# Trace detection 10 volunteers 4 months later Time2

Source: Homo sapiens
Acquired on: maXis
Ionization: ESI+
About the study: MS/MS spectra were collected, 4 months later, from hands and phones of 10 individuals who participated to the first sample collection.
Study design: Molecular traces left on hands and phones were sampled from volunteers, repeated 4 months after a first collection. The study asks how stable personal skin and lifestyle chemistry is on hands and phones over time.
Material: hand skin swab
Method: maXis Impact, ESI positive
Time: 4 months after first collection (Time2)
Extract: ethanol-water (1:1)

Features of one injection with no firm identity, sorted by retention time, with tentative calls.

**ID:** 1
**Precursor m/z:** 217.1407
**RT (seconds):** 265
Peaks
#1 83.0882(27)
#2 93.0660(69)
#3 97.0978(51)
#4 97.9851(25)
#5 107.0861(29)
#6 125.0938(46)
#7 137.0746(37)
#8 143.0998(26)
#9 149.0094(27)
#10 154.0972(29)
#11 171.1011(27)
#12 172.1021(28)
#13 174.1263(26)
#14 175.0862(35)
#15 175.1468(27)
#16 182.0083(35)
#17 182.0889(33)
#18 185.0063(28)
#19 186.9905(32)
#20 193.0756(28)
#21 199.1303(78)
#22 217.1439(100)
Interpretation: Best ion formula, uncertain: C11H21O4+. A better scan would help confirm this. Some main peaks are unassigned, so the spectrum may be mixed.

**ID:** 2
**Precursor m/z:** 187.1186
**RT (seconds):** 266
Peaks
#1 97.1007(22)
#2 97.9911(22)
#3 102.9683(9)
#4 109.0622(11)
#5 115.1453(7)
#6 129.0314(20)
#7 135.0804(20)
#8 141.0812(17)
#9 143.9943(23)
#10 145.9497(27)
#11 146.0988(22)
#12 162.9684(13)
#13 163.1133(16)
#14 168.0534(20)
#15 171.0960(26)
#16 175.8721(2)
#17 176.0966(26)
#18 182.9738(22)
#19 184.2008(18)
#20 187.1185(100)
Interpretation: Best ion formula, uncertain: C10H16N2Na+. This ion alone may not settle the call. Some main peaks are unassigned, so the spectrum may be mixed.

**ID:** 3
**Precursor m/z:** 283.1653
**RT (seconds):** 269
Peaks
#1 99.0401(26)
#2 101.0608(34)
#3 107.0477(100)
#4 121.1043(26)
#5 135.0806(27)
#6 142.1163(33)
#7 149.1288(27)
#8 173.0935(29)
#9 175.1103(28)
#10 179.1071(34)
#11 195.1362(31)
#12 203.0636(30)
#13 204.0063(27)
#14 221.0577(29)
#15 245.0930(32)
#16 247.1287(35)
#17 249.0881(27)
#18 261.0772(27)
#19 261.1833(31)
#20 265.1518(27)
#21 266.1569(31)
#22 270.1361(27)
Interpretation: Best ion formula, uncertain: C19H23O2+. A better scan would help confirm this. Some main peaks are unassigned, so the spectrum may be mixed.

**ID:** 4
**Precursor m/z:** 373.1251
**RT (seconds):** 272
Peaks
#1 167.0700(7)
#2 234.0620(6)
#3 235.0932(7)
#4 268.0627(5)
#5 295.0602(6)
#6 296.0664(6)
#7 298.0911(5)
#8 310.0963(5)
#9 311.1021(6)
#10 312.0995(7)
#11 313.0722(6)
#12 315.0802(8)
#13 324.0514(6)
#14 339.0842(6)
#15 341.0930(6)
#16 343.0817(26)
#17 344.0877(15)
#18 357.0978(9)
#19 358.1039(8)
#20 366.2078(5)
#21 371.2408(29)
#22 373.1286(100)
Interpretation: Best ion formula, uncertain: C20H21O7+. A better scan would help confirm this.

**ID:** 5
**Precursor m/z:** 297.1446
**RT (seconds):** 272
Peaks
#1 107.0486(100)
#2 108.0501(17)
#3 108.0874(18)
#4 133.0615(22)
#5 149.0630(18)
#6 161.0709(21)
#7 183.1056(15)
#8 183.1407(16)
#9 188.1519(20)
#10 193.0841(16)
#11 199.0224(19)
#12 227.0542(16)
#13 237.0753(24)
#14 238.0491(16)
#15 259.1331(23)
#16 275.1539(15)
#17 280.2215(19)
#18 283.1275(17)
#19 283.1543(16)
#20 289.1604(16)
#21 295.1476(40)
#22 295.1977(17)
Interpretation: Best ion formula, uncertain: C19H21O3+. A better scan would help confirm this. Some main peaks are unassigned, so the spectrum may be mixed.

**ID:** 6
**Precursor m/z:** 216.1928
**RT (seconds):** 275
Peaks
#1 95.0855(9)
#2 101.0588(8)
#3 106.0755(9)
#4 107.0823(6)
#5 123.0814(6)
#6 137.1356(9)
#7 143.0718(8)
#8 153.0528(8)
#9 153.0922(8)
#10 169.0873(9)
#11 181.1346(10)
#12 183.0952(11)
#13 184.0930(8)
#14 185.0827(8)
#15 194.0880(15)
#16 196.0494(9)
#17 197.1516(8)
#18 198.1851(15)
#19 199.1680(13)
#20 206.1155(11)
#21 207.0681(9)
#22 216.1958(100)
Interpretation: Best ion formula, uncertain: C12H26NO2+. A better scan would help confirm this.

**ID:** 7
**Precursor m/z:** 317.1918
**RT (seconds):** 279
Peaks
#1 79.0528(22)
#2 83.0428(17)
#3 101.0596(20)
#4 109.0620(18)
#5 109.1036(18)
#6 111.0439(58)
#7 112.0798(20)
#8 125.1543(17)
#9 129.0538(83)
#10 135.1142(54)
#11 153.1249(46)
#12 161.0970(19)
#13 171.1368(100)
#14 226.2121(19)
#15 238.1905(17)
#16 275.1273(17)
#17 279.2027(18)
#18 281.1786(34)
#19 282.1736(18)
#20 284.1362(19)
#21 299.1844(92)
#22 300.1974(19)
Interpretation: Best ion formula, uncertain: C16H29O6+. This ion alone may not settle the call. Some main peaks are unassigned, so the spectrum may be mixed.

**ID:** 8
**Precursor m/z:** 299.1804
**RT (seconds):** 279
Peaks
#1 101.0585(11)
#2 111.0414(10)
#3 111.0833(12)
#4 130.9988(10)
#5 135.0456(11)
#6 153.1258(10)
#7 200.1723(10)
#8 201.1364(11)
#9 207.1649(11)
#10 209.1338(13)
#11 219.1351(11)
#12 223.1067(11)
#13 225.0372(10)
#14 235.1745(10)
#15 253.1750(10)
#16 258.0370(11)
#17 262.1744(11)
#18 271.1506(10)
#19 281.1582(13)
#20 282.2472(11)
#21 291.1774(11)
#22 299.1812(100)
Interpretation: Best ion formula, uncertain: C16H27O5+. A better scan would help confirm this.

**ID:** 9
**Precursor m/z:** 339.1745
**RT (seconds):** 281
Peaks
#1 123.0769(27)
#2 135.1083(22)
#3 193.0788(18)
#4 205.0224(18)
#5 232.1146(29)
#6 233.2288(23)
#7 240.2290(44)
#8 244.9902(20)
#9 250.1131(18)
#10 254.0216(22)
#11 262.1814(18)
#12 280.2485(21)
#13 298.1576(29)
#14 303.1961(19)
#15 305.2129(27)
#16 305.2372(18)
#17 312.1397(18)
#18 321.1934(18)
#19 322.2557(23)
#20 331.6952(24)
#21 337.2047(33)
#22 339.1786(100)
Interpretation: Composition C16H28NaO6+; not identified further. This ion alone may not settle the call. Some main peaks are unassigned, so the spectrum may be mixed.

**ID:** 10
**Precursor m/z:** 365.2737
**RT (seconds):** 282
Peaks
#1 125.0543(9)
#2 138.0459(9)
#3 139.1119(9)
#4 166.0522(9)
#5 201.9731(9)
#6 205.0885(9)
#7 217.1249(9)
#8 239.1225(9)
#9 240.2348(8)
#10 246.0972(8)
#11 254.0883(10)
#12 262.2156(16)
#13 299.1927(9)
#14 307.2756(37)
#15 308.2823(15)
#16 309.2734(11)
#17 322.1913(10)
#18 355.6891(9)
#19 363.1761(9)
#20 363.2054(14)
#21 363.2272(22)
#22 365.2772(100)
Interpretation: Best ion formula, uncertain: C19H38N2NaO3+. A better scan would help confirm this.

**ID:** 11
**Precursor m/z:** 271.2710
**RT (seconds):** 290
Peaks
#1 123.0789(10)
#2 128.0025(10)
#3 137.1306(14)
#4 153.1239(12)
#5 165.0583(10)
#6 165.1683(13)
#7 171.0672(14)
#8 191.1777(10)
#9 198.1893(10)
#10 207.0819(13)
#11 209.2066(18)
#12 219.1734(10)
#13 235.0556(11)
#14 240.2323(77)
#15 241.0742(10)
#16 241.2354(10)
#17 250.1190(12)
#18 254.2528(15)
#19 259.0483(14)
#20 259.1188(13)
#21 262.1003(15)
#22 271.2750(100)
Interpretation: Best ion formula, uncertain: C16H35N2O+. A better scan would help confirm this.

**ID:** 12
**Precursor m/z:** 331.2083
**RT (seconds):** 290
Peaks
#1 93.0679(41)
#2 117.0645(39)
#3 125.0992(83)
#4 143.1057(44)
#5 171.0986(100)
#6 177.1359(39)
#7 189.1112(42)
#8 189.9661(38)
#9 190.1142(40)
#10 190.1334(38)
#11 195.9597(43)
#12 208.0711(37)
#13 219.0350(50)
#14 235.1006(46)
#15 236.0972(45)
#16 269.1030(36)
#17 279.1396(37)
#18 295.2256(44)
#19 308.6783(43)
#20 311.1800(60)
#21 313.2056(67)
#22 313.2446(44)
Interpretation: Best ion formula, uncertain: C17H31O6+. A better scan would help confirm this. Some main peaks are unassigned, so the spectrum may be mixed.

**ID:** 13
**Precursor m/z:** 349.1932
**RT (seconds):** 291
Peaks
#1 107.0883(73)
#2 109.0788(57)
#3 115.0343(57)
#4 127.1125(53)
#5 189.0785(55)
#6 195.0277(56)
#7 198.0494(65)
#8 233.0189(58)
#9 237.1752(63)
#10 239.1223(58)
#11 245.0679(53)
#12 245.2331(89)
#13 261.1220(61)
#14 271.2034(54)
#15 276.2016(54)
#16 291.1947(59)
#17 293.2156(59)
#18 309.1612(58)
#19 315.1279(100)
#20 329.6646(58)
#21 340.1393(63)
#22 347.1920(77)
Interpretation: Best ion formula, uncertain: C18H30NaO5+. This ion alone may not settle the call.

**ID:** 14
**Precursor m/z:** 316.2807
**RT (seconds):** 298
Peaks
#1 85.1032(7)
#2 86.0563(7)
#3 133.0663(7)
#4 170.0329(7)
#5 214.2178(11) = C13H28NO+
#6 236.0730(7)
#7 243.0221(7)
#8 248.2357(9) = C17H30N+ (loss of CH8O3)
#9 250.2525(26) = C17H32N+ (loss of CH6O3)
#10 251.2562(10)
#11 260.2357(13)
#12 268.2583(7)
#13 275.1381(9)
#14 278.2444(16)
#15 279.2508(10)
#16 280.2619(100) = C18H34NO+ (loss of 2 H2O)
#17 281.2635(19)
#18 282.2625(9)
#19 284.1387(23)
#20 298.0646(7)
#21 298.2707(44) = C18H36NO2+ (loss of H2O)
#22 316.2826(41) = C18H38NO3+ precursor
Interpretation: Best ion formula, uncertain: C18H38NO3+. A better scan would help confirm this. Estimated probability 0.67.
Chance of each structure for C18H34O3 [M+NH4]+: 0.10 FA 18:1+1O, CCCCCCCCC1OC1CCCCCCCC(=O)O | 0.90 other

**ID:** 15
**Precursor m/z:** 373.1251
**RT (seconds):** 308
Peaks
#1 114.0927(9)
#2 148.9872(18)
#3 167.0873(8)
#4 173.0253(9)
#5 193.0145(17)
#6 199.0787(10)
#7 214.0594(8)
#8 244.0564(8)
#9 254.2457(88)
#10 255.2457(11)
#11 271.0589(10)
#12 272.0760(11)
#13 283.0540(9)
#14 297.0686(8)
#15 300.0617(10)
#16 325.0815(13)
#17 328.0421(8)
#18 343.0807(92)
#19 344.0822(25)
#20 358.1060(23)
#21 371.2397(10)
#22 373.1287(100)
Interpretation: Best ion formula, uncertain: C20H21O7+. A better scan would help confirm this.

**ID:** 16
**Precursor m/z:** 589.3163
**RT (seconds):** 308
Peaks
#1 125.0978(22) = C8H13O+
#2 213.1113(48) = C11H17O4+
#3 214.1118(29)
#4 227.1270(100) = C12H19O4+
#5 228.1342(15)
#6 245.1410(16) = C12H21O5+
#7 311.1257(15) = C19H19O4+
#8 365.1948(13) = C20H29O6+
#9 366.1927(11)
#10 379.2122(12) = C21H31O6+
#11 383.2068(41) = C20H31O7+
#12 397.2196(28) = C21H33O7+
#13 399.2331(13) = C21H35O7+
#14 401.2147(84) = C20H33O8+
#15 402.2232(27)
#16 415.2330(59) = C21H35O8+
#17 416.2362(21)
#18 419.2335(13)
#19 553.2997(32) = C29H45O10+ (loss of 2 H2O)
#20 571.3162(51) = C29H47O11+ (loss of H2O)
#21 572.3202(17)
#22 573.3229(18)
Interpretation: Best ion formula, uncertain: C29H49O12+.

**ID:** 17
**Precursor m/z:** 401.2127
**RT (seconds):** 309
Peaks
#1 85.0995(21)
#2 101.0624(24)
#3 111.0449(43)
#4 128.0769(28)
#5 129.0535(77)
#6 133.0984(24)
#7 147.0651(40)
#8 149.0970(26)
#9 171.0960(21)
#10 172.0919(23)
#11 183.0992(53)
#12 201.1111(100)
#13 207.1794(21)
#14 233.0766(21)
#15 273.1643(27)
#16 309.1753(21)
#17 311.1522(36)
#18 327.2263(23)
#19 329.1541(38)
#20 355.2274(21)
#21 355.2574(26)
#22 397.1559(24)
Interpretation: Best ion formula, uncertain: C20H33O8+. A better scan would help confirm this. Some main peaks are unassigned, so the spectrum may be mixed.

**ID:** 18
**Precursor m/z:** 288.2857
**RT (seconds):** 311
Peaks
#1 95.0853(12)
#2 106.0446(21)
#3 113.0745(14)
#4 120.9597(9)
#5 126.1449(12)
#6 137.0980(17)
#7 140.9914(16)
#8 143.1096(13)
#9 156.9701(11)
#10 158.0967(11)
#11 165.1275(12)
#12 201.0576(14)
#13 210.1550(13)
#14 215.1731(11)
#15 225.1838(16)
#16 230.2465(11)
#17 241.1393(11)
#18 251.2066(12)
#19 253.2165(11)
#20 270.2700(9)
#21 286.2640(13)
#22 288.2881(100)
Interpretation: Best ion formula, uncertain: C17H38NO2+. A better scan would help confirm this. Some main peaks are unassigned, so the spectrum may be mixed.

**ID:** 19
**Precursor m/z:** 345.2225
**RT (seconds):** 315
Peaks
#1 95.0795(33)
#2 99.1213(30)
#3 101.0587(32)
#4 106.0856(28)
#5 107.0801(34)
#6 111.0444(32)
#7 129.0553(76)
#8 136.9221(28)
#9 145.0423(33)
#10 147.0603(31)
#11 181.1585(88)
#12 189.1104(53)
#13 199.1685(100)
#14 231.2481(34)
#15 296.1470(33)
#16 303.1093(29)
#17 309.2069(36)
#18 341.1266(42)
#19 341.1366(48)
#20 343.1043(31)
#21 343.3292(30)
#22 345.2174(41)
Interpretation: Best ion formula, uncertain: C18H33O6+. A better scan would help confirm this. Some main peaks are unassigned, so the spectrum may be mixed.

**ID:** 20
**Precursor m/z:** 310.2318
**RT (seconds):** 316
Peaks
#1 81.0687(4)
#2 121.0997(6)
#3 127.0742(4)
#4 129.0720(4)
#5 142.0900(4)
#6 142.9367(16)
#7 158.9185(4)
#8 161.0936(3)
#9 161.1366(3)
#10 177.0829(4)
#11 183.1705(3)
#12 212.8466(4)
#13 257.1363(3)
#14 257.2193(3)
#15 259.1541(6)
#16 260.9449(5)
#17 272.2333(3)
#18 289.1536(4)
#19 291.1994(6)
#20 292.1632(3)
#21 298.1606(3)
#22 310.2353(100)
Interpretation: Best ion formula, uncertain: C16H33NNaO3+. This ion alone may not settle the call.

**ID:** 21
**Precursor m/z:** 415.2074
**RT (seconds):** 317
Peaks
#1 91.0534(14) = C7H7+
#2 103.0532(9) = C8H7+
#3 111.0478(8)
#4 117.0625(7)
#5 119.0853(100) = C9H11+
#6 120.0894(16)
#7 129.0699(7) = C10H9+
#8 133.0640(14) = C9H9O+
#9 135.0833(18)
#10 167.0676(14)
#11 252.0588(7)
#12 252.1472(8)
#13 263.2393(12)
#14 307.1839(8)
#15 333.0956(8)
#16 333.1901(7)
#17 368.1585(9)
#18 373.0903(8)
#19 373.2401(10)
#20 412.7832(8)
#21 413.2924(17)
#22 415.2109(25) = C24H31O6+ precursor
Interpretation: Best ion formula, uncertain: C24H31O6+. A better scan would help confirm this. Estimated probability 0.81.

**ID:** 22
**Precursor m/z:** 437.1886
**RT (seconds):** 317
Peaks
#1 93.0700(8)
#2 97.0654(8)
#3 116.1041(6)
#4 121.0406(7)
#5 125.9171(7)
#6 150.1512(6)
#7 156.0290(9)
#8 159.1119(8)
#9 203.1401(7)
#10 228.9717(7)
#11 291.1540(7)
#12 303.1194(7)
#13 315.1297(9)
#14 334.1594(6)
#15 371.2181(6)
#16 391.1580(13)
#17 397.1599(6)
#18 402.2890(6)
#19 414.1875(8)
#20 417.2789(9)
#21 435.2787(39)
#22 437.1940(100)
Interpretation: Best ion formula, uncertain: C24H30NaO6+. This ion alone may not settle the call.
